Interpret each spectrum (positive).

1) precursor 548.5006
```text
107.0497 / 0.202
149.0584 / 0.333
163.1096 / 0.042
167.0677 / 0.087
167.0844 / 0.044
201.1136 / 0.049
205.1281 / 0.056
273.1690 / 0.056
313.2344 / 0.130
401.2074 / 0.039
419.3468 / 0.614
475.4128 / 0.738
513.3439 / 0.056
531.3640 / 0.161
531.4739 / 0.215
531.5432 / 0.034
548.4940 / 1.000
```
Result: Mass differences fit NH3 to 531.4739. Low-mass fragments fit 107.0497 C7H7O+. No confident formula. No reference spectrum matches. Observed at 9.3 min.

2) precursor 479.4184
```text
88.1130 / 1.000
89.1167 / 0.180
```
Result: [M+NH4]+ of C29H51NO3; probably CC(C)CCNC(=O)CCC(C)C1CCC2C3C(O)CC4CC(O)CCC4(C)C3CCC12C or a near isomer. (p = 0.74). Observed at 8.0 min.
Candidates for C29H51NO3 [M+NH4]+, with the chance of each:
- CC(C)CCNC(=O)CCC(C)C1CCC2C3C(O)CC4CC(O)CCC4(C)C3CCC12C: 0.35
- none of these: 0.65
Assigned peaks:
- 88.1130 C5H14N+

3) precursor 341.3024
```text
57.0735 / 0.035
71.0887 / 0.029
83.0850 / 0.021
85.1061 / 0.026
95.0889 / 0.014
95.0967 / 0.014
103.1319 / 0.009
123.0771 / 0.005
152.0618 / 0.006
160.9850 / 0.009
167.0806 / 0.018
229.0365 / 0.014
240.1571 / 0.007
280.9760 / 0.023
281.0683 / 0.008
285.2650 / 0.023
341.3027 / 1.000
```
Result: Ion formula probably C21H41O3+. May be an in-source fragment. Observed at 8.4 min.

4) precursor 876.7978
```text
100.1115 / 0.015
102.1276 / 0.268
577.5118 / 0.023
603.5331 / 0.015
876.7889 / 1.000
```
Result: Low-mass fragments fit 102.1276 C6H16N+, 100.1115 C6H14N+. No confident formula. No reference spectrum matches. Observed at 9.9 min.

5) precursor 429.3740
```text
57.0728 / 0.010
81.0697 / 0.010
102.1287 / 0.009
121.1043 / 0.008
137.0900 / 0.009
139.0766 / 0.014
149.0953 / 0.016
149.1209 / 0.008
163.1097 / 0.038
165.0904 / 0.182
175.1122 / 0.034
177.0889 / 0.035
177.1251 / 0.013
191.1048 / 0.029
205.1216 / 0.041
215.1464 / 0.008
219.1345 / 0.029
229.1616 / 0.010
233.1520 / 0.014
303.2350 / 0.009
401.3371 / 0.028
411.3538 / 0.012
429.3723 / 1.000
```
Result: Ion formula probably C29H49O2+. A better scan would help confirm this. (p = 0.88). Observed at 9.2 min.
Assigned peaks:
- 429.3723 precursor
- 233.1520 C15H21O2+
- 205.1216 C13H17O2+
- 175.1122 C12H15O+
- 165.0904 C10H13O2+
- 149.0953 C10H13O+
- 81.0697 C6H9+

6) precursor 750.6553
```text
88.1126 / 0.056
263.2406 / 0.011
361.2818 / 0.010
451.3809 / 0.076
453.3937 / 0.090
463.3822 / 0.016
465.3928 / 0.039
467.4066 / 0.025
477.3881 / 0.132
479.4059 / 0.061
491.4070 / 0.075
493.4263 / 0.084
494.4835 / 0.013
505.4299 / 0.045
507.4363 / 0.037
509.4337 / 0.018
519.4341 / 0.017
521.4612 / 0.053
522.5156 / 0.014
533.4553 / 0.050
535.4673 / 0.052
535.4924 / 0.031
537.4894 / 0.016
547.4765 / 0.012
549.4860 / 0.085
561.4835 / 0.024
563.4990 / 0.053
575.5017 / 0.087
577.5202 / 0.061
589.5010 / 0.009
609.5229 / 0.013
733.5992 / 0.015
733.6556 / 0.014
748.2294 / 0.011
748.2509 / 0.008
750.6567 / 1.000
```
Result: The ion is C46H88NO6+. Likely class: Glycerolipids. (p = 0.97). Observed at 9.5 min.
Assigned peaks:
- 750.6567 precursor
- 733.6556 C46H87NO5+•
- 577.5202 C37H69O4+
- 575.5017 C37H67O4+
- 563.4990 C36H67O4+
- 561.4835 C36H65O4+
- 549.4860 C35H65O4+
- 537.4894 C34H65O4+
- 535.4673 C34H63O4+
- 533.4553 C34H61O4+
- 507.4363 C32H59O4+
- 493.4263 C31H57O4+
- 491.4070 C31H55O4+
- 479.4059 C30H55O4+
- 467.4066 C29H55O4+
- 465.3928 C29H53O4+
- 453.3937 C28H53O4+

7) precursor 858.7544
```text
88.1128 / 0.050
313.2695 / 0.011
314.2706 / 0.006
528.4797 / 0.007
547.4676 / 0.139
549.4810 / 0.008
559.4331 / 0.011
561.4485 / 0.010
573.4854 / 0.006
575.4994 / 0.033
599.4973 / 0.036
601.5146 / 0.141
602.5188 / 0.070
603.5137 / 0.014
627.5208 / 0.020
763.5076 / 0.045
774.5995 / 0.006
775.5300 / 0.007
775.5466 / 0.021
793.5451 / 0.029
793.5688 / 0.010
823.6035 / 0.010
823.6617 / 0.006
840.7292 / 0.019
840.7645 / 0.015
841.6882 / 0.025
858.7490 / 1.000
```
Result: Ion formula probably C54H100NO6+. Likely class: Glycerolipids. A better scan would help confirm this. (p = 0.84). Observed at 9.5 min.
Assigned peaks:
- 858.7490 precursor
- 627.5208 C40H69NO4+•
- 601.5146 C39H69O4+
- 575.4994 C37H67O4+
- 573.4854 C37H65O4+
- 561.4485 C35H61O5+
- 559.4331 C35H59O5+
- 547.4676 C35H63O4+
- 528.4797 C35H62NO2+

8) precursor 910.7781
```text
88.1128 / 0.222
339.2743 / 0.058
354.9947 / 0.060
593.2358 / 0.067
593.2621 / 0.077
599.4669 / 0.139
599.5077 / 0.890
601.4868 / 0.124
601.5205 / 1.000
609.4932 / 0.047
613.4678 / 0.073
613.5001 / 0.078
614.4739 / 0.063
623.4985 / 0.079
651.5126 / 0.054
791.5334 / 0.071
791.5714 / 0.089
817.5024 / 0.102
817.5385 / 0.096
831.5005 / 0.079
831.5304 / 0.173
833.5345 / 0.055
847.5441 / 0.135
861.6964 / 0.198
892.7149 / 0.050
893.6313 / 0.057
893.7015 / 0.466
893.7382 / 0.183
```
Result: Ion formula probably C58H104NO6+. A better scan would help confirm this. (p = 0.75). Observed at 9.6 min.
Assigned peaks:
- 623.4985 C41H67O4+
- 614.4739 C38H64NO5+
- 601.5205 C39H69O4+
- 599.4669 C38H63O5+

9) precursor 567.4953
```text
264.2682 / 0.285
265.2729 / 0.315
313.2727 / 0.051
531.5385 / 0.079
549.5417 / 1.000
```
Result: The ion is C35H67O5+. Much of the strong signal is not assigned to this ion. Observed at 7.5 min.

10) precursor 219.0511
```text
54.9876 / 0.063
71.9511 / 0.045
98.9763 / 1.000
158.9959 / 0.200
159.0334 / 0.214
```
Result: Likely metal adduct ion. (p = 0.60). Observed at 7.2 min.

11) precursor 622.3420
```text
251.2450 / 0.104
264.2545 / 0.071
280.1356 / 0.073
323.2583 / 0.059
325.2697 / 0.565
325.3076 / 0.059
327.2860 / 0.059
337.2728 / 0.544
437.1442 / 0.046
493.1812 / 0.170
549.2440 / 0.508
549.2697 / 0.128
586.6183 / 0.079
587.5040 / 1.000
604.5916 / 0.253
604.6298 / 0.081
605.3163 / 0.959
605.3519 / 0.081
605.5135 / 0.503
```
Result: Ion formula probably C33H54NO6P2+. A better scan would help confirm this. Observed at 7.4 min.

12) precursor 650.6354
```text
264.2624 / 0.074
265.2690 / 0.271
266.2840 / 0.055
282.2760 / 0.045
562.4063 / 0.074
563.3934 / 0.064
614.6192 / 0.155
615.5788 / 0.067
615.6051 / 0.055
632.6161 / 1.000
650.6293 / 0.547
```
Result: The ion is C42H82NO3+. What was isolated is the M+2 isotope of that ion. Observed at 8.5 min.

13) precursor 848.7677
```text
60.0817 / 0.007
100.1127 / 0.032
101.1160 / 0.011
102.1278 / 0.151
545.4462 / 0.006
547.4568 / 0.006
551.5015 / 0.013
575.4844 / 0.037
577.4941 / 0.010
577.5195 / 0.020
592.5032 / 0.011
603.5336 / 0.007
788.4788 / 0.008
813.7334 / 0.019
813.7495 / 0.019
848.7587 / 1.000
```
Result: Mass differences fit H2O + NH3 to 813.7334. Low-mass fragments fit 102.1278 C6H16N+, 100.1127 C6H14N+. No confident formula. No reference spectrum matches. Observed at 9.6 min.

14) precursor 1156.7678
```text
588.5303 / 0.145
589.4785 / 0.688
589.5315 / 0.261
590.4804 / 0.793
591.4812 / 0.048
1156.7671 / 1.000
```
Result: The ion is C60H111NNaO18+. This ion alone may not settle the call. Much of the strong signal is not assigned to this ion. Observed at 7.5 min.

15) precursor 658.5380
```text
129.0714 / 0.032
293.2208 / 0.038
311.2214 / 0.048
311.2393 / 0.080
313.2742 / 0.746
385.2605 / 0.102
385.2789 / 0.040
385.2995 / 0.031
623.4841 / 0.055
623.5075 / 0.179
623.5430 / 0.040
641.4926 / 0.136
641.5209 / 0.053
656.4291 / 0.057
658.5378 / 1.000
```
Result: Ion formula probably C41H72NO5+. Observed at 7.5 min.
Assigned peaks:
- 658.5378 precursor
- 385.2605 C24H35NO3+•
- 313.2742 C19H37O3+
- 311.2214 C18H31O4+

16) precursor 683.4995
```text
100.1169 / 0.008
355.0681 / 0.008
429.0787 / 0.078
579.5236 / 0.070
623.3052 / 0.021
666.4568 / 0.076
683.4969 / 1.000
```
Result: The ion is C41H72KO5+. This ion alone may not settle the call. Observed at 8.2 min.

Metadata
Species: Homo sapiens
Run details: material: plasma
Study: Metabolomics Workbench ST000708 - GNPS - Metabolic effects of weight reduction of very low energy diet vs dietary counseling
